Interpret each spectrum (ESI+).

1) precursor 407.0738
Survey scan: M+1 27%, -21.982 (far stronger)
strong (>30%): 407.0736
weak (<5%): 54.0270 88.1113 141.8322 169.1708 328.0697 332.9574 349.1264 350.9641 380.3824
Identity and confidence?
Tentative composition C20H16NaO8+. Another ion of the same compound would help confirm this. RT 124 s. Collision energy 23.

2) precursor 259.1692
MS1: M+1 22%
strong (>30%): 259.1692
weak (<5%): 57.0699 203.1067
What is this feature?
C17H23O2+; most likely C17H22O2 as [M+H]+. No structure assigned. Estimated probability 0.73. RT 124 s. Collision energy 23.
Fragment ions: 259.1692 = precursor; 203.1067 = C13H15O2+ loss of C4H8; 57.0699 = C4H9+

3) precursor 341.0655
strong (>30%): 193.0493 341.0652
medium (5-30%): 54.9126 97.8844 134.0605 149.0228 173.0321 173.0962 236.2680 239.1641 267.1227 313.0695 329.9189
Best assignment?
Tentative composition C18H13O7+. A better scan would help confirm this. Estimated probability 0.70. The spectrum may be mixed. RT 125 s. Collision energy 23.
Fragment ions: 341.0652 = precursor; 313.0695 = C17H13O6+ loss of CO; 193.0493 = C10H9O4+; 149.0228 = C8H5O3+
Structure candidates for C18H14O8 [M+H-H2O]+, most likely first: 0.13 O=C(O)c1ccccc1C(=O)OCCOC(=O)c1ccccc1C(=O)O; 0.87 something else

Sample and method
Organism: Homo sapiens
Acquired on: Thermo Orbitrap Exploris 240
Study design: Human fibroblasts were infected with HCMV or mock-infected and fed a deuterium-labeled LPC(17:0) tracer or ethanol vehicle. Lipids were extracted at 24, 48 and 72 hours post infection to measure PC synthesis via the Lands cycle.
Time: 24 hours post infection
Treatment: mock infection
Strain: HFF-hTERT fibroblasts
Material: cultured fibroblast cells
Sample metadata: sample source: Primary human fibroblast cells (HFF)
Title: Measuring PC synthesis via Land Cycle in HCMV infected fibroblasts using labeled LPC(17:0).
